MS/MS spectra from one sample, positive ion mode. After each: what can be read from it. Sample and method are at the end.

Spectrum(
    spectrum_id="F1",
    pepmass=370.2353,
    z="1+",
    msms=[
    (110.0718, 1000, "C5H8N3+"),
    (370.2348, 935, "precursor"),
    (324.2289, 187, "C17H30N3O3+ loss of CH2O2"),
    (156.0773, 177, "C6H10N3O2+"),
    (95.0608, 121, "C5H7N2+"),
    (83.0607, 92, "C4H7N2+"),
    (93.0453, 46, "C5H5N2+"),
    (325.1398, 46),
    (191.0823, 45, "C10H11N2O2+ loss of C8H21NO3"),
    (111.0557, 41, "C5H7N2O+")
]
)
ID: Tentative composition C18H32N3O5+. Retention time: 229 s.

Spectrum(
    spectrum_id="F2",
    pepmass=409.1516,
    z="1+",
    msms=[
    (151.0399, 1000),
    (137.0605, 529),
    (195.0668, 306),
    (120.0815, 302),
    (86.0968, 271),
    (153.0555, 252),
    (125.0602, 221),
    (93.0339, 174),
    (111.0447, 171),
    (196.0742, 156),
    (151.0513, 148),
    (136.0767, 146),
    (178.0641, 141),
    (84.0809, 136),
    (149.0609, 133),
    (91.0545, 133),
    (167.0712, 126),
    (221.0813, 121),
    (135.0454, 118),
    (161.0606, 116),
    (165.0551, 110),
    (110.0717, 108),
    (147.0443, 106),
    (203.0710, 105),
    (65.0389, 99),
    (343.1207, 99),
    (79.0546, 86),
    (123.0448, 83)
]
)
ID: Small ions: 153.0555 C8H9O3+, 136.0767 C8H10NO+, 125.0602 C7H9O2+, 123.0448 C7H7O2+, 120.0815 C8H10N+, 111.0447 C6H7O2+, 110.0717 C5H8N3+, 93.0339 C6H5O+, 91.0545 C7H7+, 86.0968 C5H12N+, 84.0809 C5H10N+, 79.0546 C6H7+, 65.0389 C5H5+. Retention time: 223 s.

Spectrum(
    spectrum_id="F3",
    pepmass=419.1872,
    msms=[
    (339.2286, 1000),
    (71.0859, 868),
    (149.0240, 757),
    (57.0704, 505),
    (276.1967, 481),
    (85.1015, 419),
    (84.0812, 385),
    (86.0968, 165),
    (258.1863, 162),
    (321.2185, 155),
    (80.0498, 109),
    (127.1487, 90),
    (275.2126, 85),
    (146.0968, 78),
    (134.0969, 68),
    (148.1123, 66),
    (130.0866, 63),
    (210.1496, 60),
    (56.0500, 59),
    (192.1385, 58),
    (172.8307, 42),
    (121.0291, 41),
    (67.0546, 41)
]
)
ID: Losses from the precursor: SO3 to 339.2286. Candidate ion formulas, none certain: C18H31N2O7S+ (score 0.51, explains 100%). The first would be C18H30N2O7S as [M+H]+. Under C18H31N2O7S+: main product ions: 339.2286 C18H31N2O4+, 321.2185 C18H29N2O3+, 276.1967 C17H26NO2+, 275.2126 C17H27N2O+, 258.1863 C17H24NO+, 210.1496 C12H20NO2+, 192.1385 C12H18NO+, 149.0240 C8H5O3+, 148.1123 C10H14N+, 146.0968 C10H12N+, 134.0969 C9H12N+, 130.0866 C6H12NO2+, 127.1487 C9H19+, 121.0291 C7H5O2+, 86.0968 C5H12N+, 85.1015 C6H13+, 84.0812 C5H10N+, 80.0498 C5H6N+, 71.0859 C5H11+, 67.0546 C5H7+, 57.0704 C4H9+, 56.0500 C3H6N+. Retention time: 223 s.

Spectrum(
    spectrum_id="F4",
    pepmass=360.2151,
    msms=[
    (72.0811, 1000, "C4H10N+"),
    (86.0968, 899, "C5H12N+"),
    (132.1025, 708, "C6H14NO2+"),
    (183.1137, 564, "C9H15N2O2+ loss of C7H15NO4"),
    (84.0448, 556, "C4H6NO+"),
    (201.1243, 354, "C9H17N2O3+ loss of C7H13NO3"),
    (102.0554, 193, "C4H8NO2+"),
    (138.0920, 174, "C8H12NO+"),
    (118.0867, 160, "C5H12NO2+"),
    (182.1293, 150, "C9H16N3O+ loss of C7H14O5"),
    (229.1188, 148, "C10H17N2O4+ loss of C6H13NO2"),
    (70.0655, 136, "C4H8N+"),
    (83.0607, 128, "C4H7N2+"),
    (211.1089, 106, "C10H15N2O3+ loss of C6H15NO3"),
    (215.1399, 96, "C10H19N2O3+ loss of C6H11NO3"),
    (184.1165, 83),
    (56.0500, 73, "C3H6N+"),
    (342.2190, 72),
    (228.1350, 64, "C10H18N3O3+ loss of C6H12O3"),
    (120.0809, 62, "C8H10N+"),
    (156.1032, 59, "C8H14NO2+"),
    (129.0666, 57, "C5H9N2O2+"),
    (55.0549, 56, "C4H7+"),
    (316.2127, 56),
    (217.1352, 51, "C13H17N2O+ loss of C3H13NO5"),
    (133.1067, 50),
    (155.1183, 49, "C8H15N2O+"),
    (87.1002, 49)
]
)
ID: Tentatively Glu-Val-Leu, CC(C)CC(NC(=O)C(NC(=O)C(N)CCC(=O)O)C(C)C)C(=O)O or a related isomer (C16H29N3O6, [M+H]+). Class: Polypeptides. Retention time: 224 s.
Candidates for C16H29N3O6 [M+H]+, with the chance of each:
Glu-Val-Ile, CCC(C)C(NC(=O)C(NC(=O)C(N)CCC(=O)O)C(C)C)C(=O)O 30%
Glu-Val-Leu, CC(C)CC(NC(=O)C(NC(=O)C(N)CCC(=O)O)C(C)C)C(=O)O 10%
not listed 60%

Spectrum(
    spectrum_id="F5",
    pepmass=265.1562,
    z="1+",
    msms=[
    (72.0811, 1000, "C4H10N+ loss of C10H11NO3"),
    (55.0547, 111, "C4H7+"),
    (120.0813, 109, "C8H10N+ loss of C6H11NO3"),
    (166.0870, 108, "C9H12NO2+ loss of C5H9NO"),
    (265.1556, 50, "precursor")
]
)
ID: [M+H]+ of C14H20N2O3; probably Valylphenylalanine, CC(C)C(N)C(=O)NC(Cc1ccccc1)C(=O)O or a near isomer. Retention time: 224 s.
Candidates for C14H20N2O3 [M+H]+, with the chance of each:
Valylphenylalanine, CC(C)C(N)C(=O)NC(Cc1ccccc1)C(=O)O 77%
not listed 23%

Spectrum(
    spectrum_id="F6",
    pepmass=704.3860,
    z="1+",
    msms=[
    (72.0811, 1000, "C4H10N+"),
    (74.0603, 997, "C3H8NO+"),
    (185.0927, 699, "C8H13N2O3+"),
    (516.2689, 478, "C22H38N5O9+ loss of C8H16N2O3"),
    (318.1305, 399),
    (417.1988, 398),
    (187.1087, 358, "C8H15N2O3+"),
    (130.0869, 316, "C6H12NO2+"),
    (300.1211, 260),
    (141.0666, 172, "C6H9N2O2+"),
    (498.2589, 172),
    (175.1084, 170, "C7H15N2O3+"),
    (171.1501, 150, "C9H19N2O+"),
    (217.0831, 148),
    (70.0655, 134, "C4H8N+"),
    (615.3362, 133, "C27H47N6O10+ loss of C3H7NO2"),
    (112.0762, 123, "C6H10NO+"),
    (203.1032, 115, "C8H15N2O4+"),
    (215.1039, 110),
    (84.0447, 109, "C4H6NO+"),
    (199.1452, 108, "C10H19N2O2+"),
    (488.2774, 107),
    (56.0499, 106, "C3H6N+"),
    (157.0976, 97, "C7H13N2O2+"),
    (480.2495, 96),
    (389.2053, 96),
    (399.1902, 81, "C17H27N4O7+"),
    (256.0931, 69, "C10H14N3O5+")
]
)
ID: Tentative composition C30H54N7O12+. Another ion of the same compound would help confirm this. Retention time: 230 s.

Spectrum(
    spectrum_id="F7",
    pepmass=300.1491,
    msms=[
    (265.1112, 1000, "C11H21O5S+ loss of H2O + NH3"),
    (81.0702, 330, "C6H9+"),
    (137.1332, 307, "C10H17+ loss of CH9NO6S"),
    (95.0860, 291, "C7H11+"),
    (155.1440, 116, "C10H19O+ loss of CH7NO5S"),
    (71.0494, 104, "C4H7O+"),
    (67.0545, 77, "C5H7+"),
    (102.0917, 71),
    (247.1002, 68, "C11H19O4S+ loss of 2 H2O + NH3"),
    (123.1174, 56, "C9H15+ loss of C2H11NO6S"),
    (84.0810, 52)
]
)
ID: Tentative composition C11H26NO6S+. A better scan would help confirm this. Retention time: 227 s.

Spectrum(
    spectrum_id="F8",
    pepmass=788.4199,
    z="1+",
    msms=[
    (70.0655, 1000, "C4H8N+"),
    (788.4172, 979, "precursor"),
    (241.1303, 600),
    (112.0875, 558, "C5H10N3+"),
    (86.0969, 312, "C5H12N+"),
    (84.0448, 166, "C4H6NO+"),
    (102.0555, 165, "C4H8NO2+"),
    (269.1248, 126),
    (140.0826, 112, "C6H10N3O+"),
    (115.0871, 99, "C5H11N2O+"),
    (197.1297, 95, "C10H17N2O2+"),
    (199.1083, 80, "C9H15N2O3+"),
    (60.0561, 73),
    (141.0189, 71, "C6H5O4+"),
    (215.1397, 64, "C10H19N2O3+"),
    (181.0977, 63, "C9H13N2O2+"),
    (189.0886, 61),
    (243.1348, 57),
    (227.1028, 56, "C10H15N2O4+"),
    (132.1018, 53, "C6H14NO2+"),
    (97.0764, 49, "C5H9N2+"),
    (71.0495, 47, "C4H7O+"),
    (175.1187, 46),
    (226.1199, 44, "C10H16N3O3+"),
    (230.1153, 43),
    (721.9635, 42),
    (423.1815, 42),
    (217.0843, 40, "C9H9N6O+")
]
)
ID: C33H58N9O13+; most likely C33H57N9O13 as [M+H]+. No structure assigned. Retention time: 225 s.

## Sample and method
Organism or sample type: Mus musculus
Acquired on: Q Exactive
Dataset: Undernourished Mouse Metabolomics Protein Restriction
